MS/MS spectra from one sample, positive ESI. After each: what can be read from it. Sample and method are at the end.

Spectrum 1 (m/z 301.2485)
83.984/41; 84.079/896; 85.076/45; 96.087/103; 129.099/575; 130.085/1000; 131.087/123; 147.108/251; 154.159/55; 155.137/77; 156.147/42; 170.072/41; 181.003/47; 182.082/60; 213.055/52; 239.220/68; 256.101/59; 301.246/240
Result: Tentatively Lys-C10:0, CCCCCCCCCC(=O)NC(CCCCN)C(=O)O (C16H32N2O3, [M+H]+). Class: Carboxylic acids and derivatives. This scan alone may not settle the call. Confidence 0.53. It comes off at 5.3 min.
Annotated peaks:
- m/z 84.079 C5H10N+
- m/z 85.076 C4H9N2+
- m/z 130.085 C6H12NO2+
- m/z 154.159 C10H20N+
- m/z 301.246 C16H33N2O3+ (precursor)
Structure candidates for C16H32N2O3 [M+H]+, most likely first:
- Lys-C10:0, CCCCCCCCCC(=O)NC(CCCCN)C(=O)O, p=53%
- none of these, p=47%

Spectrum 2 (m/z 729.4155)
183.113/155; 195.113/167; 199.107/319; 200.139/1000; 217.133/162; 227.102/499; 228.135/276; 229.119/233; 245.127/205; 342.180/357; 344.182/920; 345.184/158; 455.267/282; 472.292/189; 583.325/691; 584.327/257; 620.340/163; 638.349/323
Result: Mass differences fit C3H9NO2 to 638.349. No confident formula. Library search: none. It comes off at 5.8 min.

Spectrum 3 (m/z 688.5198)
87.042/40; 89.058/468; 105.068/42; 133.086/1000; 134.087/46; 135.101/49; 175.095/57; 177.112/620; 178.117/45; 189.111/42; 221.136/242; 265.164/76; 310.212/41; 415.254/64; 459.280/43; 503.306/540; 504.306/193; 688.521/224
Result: C34H74NO12+; most likely C34H70O12 as [M+NH4]+. No structure assigned. Confidence 0.75. It comes off at 6.4 min.
Annotated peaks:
- m/z 89.058 C4H9O2+
- m/z 105.068 C8H9+
- m/z 133.086 C6H13O3+
- m/z 135.101 C6H15O3+
- m/z 175.095 C8H15O4+
- m/z 177.112 C8H17O4+
- m/z 189.111 C9H17O4+
- m/z 221.136 C10H21O5+
- m/z 265.164 C12H25O6+
- m/z 415.254 C18H39O10+
- m/z 459.280 C20H43O11+
- m/z 503.306 C22H47O12+
- m/z 688.521 C34H74NO12+ (precursor)

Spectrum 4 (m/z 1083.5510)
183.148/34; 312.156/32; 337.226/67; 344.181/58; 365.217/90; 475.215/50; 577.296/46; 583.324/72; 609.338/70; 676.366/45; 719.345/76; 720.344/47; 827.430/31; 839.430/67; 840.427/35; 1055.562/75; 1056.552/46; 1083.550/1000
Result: No confident formula. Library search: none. It comes off at 5.9 min.

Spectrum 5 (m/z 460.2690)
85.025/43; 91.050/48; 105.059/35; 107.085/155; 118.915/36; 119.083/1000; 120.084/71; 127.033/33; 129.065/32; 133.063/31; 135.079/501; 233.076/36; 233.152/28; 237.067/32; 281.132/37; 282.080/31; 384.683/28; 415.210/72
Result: Ion formula C26H38NO6+; adduct and structure open. This scan alone may not settle the call. Much of the strong signal is not assigned to this ion. It comes off at 6.2 min.

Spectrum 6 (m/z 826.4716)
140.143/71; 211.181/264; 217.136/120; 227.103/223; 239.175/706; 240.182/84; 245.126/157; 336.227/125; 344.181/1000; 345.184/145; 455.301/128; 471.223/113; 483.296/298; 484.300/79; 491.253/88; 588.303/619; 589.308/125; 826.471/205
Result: C42H64N7O10+; most likely C42H63N7O10 as [M+H]+. No structure assigned. Class: Carboxylic acids and derivatives. Confidence 0.82. It comes off at 5.7 min.
Annotated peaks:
- m/z 140.143 C9H18N+
- m/z 211.181 C12H23N2O+
- m/z 239.175 C13H23N2O2+
- m/z 240.182 C11H22N5O+
- m/z 245.126 C14H17N2O2+
- m/z 336.227 C18H30N3O3+
- m/z 491.253 C29H35N2O5+
- m/z 826.471 C42H64N7O10+ (precursor)

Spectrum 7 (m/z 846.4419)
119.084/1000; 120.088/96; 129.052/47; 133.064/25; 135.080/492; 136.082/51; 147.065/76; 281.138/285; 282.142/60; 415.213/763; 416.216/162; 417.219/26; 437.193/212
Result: Ion formula probably C48H64NO12+. Another ion of the same compound would help confirm this. Confidence 0.65. It comes off at 6.2 min.
Annotated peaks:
- m/z 119.084 C9H11+
- m/z 135.080 C9H11O+
- m/z 147.065 C6H11O4+
- m/z 281.138 C15H21O5+
- m/z 437.193 C26H29O6+

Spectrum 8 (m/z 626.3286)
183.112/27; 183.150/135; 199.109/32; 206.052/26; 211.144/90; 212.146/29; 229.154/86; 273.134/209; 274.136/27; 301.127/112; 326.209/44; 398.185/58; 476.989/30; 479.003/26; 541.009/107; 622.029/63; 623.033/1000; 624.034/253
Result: C31H44N7O7+; most likely C31H43N7O7 as [M+H]+. No structure assigned. Much of the strong signal is not assigned to this ion. It comes off at 5.9 min.

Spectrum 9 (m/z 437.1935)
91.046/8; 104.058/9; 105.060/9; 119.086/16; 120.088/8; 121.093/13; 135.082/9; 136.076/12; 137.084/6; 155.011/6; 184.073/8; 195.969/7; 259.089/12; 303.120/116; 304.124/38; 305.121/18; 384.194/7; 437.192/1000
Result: C24H30NaO6+; most likely C24H30O6 as [M+Na]+. No structure assigned. This scan alone may not settle the call. Confidence 0.91. It comes off at 6.2 min.
Annotated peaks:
- m/z 119.086 C9H11+
- m/z 437.192 C24H30NaO6+ (precursor)
Structure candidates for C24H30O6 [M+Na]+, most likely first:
- Dimethyldibenzylidene sorbitol, Cc1ccc(C2OC3COC(c4ccc(C)c(C)c4)OC3C(C(O)CO)O2)cc1C, p=21%
- CCc1ccc(C2OC3COC(c4ccc(CC)cc4)OC3C(C(O)CO)O2)cc1, p=5%
- Cc1ccc(C2OC3COC(c4ccc(C)cc4C)OC3C(C(O)CO)O2)c(C)c1, p=4%
- Cc1ccc(C2OCC(C3OC(c4ccc(C)c(C)c4)OC3C(O)CO)O2)cc1C, p=4%
- none of these, p=66%

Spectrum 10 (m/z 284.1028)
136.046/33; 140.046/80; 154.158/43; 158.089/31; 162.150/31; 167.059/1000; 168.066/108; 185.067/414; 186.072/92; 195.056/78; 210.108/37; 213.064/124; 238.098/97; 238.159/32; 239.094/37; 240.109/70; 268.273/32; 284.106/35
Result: Tentatively 2-(9H-pyrido[3,4-b]indole-3-carbonylamino)propanoic acid, CC(NC(=O)c1cc2c(cn1)[nH]c1ccccc12)C(=O)O (C15H13N3O3, [M+H]+). Confidence 0.51. It comes off at 6.0 min.
Annotated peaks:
- m/z 167.059 C11H7N2+
- m/z 168.066 C8H10NO3+
- m/z 195.056 C12H7N2O+ (C3H7NO2 lost)
- m/z 213.064 C12H9N2O2+ (C3H5NO lost)
- m/z 238.098 C14H12N3O+ (CH2O2 lost)
Structure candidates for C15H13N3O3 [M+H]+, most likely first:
- 2-(9H-pyrido[3,4-b]indole-3-carbonylamino)propanoic acid, CC(NC(=O)c1cc2c(cn1)[nH]c1ccccc12)C(=O)O, p=51%
- CC(NC(=O)c1nccc2c1[nH]c1ccccc12)C(=O)O (in silico), p=8%
- none of these, p=41%

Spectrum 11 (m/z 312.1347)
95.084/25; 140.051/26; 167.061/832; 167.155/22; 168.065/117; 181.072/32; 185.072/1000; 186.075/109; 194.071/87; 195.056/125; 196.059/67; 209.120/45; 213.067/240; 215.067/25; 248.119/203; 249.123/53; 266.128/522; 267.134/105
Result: Tentatively CC(C)C(NC(=O)c1cc2c(cn1)[nH]c1ccccc12)C(=O)O (C17H17N3O3, [M+H]+). Confidence 0.58. It comes off at 6.1 min.
Annotated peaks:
- m/z 185.072 C11H9N2O+
- m/z 194.071 C12H8N3+
- m/z 195.056 C12H7N2O+
- m/z 213.067 C12H9N2O2+ (C5H9NO lost)
- m/z 248.119 C16H14N3+ (CH2O2 + H2O lost)
- m/z 266.128 C16H16N3O+ (CH2O2 lost)
Structure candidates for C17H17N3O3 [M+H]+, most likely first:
- CC(C)C(NC(=O)c1cc2c(cn1)[nH]c1ccccc12)C(=O)O, p=58%
- CC(C)C(NC(=O)c1nccc2c1[nH]c1ccccc12)C(=O)O (in silico), p=5%
- none of these, p=37%

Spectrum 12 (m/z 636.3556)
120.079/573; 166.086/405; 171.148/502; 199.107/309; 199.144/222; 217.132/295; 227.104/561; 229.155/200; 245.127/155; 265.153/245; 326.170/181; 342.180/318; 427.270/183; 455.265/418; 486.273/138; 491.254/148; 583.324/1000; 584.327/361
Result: Ion formula probably C30H54NO13+. This spectrum alone may not be enough to confirm it. It comes off at 5.5 min.

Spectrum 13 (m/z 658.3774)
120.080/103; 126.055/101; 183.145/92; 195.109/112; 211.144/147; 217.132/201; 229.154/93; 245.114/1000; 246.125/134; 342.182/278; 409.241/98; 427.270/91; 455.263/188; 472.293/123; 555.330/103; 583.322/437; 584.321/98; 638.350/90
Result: Small ions: 120.080 C8H10N+. No confident formula. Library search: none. It comes off at 5.6 min.

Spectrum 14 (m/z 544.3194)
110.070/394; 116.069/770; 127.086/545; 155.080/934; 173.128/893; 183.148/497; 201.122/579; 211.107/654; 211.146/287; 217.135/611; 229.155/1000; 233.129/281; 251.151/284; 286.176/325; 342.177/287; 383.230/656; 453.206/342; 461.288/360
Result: Small ions: 116.069 C5H10NO2+. No confident formula. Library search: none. It comes off at 5.3 min.

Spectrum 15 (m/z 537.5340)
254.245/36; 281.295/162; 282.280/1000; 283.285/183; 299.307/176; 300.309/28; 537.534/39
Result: [M+H]+ of C34H68N2O2; a weak lead is N-[2-(hexadecanoylamino)ethyl]hexadecanamide, CCCCCCCCCCCCCCCC(=O)NCCNC(=O)CCCCCCCCCCCCCCC or something close to it. Class: Fatty Acyls. Confidence 0.67. It comes off at 6.4 min.
Annotated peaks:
- m/z 281.295 C18H37N2+
- m/z 282.280 C18H36NO+
- m/z 299.307 C18H39N2O+
- m/z 537.534 C34H69N2O2+ (precursor)
Structure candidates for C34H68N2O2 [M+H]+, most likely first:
- N-[2-(hexadecanoylamino)ethyl]hexadecanamide, CCCCCCCCCCCCCCCC(=O)NCCNC(=O)CCCCCCCCCCCCCCC, p=67%
- none of these, p=33%

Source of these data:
Sample origin: Staphylococcus aureus
Mass spectrometer: impact
Medium: CA-MHB
Strain: D592
Method: positive polarity, MS2
Time: 5.25 h
Data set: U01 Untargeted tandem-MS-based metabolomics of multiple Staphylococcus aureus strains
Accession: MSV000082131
